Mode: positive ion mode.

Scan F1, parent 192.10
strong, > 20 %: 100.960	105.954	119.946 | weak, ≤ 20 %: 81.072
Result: Reads as inorganic or metal-containing ion. This scan alone may not settle the call. (p = 0.78). Retention time: 19.2 min.

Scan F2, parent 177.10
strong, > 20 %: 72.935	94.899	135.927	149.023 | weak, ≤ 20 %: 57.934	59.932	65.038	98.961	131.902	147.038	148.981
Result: Reads as inorganic or metal-containing ion. This scan alone may not settle the call. (p = 0.78). Retention time: 19.2 min.

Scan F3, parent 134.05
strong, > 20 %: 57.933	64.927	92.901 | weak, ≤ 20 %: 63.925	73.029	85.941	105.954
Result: Reads as inorganic or metal-containing ion. (p = 0.80). Retention time: 19.2 min.

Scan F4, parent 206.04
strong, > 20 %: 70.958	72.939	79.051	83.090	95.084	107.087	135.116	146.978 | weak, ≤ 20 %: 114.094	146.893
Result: Reads as inorganic or metal-containing ion. This scan alone may not settle the call. (p = 0.78). Retention time: 19.2 min.

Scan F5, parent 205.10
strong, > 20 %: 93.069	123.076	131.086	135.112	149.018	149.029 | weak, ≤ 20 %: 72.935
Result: Reads as inorganic or metal-containing ion. This scan alone may not settle the call. (p = 0.78). Retention time: 19.2 min.

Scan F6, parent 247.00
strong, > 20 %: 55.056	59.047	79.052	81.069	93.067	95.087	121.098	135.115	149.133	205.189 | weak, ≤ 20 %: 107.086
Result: Reads as inorganic or metal-containing ion. This scan alone may not settle the call. (p = 0.78). Retention time: 19.2 min.

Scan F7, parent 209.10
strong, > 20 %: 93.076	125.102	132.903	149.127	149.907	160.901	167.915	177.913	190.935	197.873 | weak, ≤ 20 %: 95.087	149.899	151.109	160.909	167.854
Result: Reads as inorganic or metal-containing ion. (p = 0.80). Retention time: 19.2 min.

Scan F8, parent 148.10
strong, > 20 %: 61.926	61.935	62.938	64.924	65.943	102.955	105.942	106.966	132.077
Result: Reads as inorganic or metal-containing ion. (p = 0.80). Retention time: 19.2 min.

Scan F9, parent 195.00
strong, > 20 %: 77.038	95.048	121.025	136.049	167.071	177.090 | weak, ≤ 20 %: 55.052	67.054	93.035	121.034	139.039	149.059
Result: Formula: undetermined. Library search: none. Retention time: 19.2 min.

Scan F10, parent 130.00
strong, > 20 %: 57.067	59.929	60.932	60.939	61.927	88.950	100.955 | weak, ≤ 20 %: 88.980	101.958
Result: Reads as inorganic or metal-containing ion. (p = 0.80). Retention time: 19.2 min.

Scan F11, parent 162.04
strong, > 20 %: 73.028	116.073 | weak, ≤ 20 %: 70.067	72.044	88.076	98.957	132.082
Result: Formula: undetermined. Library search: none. Retention time: 19.2 min.

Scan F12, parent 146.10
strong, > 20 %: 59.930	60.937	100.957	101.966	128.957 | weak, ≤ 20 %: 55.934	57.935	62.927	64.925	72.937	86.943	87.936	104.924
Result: Reads as inorganic or metal-containing ion. (p = 0.80). Retention time: 19.2 min.

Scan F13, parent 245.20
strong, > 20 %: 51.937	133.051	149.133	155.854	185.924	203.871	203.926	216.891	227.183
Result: Reads as inorganic or metal-containing ion. This scan alone may not settle the call. (p = 0.78). Retention time: 19.2 min.

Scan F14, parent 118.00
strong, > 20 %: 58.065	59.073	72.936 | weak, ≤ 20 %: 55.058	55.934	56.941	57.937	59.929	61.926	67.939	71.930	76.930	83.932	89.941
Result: Reads as inorganic or metal-containing ion. (p = 0.80). Retention time: 19.2 min.

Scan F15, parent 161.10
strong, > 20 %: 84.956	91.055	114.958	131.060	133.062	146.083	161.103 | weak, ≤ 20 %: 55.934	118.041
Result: Reads as inorganic or metal-containing ion. This scan alone may not settle the call. (p = 0.78). Retention time: 19.2 min.

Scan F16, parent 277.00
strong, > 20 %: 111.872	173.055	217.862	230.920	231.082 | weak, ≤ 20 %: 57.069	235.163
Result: Reads as inorganic or metal-containing ion. This scan alone may not settle the call. (p = 0.78). Retention time: 19.2 min.

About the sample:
Species: Mus musculus
Instrument: ABI Sciex 5600 TripleTOF
Genotype: wild type
Material: serum
Treatment: untreated control
Sample: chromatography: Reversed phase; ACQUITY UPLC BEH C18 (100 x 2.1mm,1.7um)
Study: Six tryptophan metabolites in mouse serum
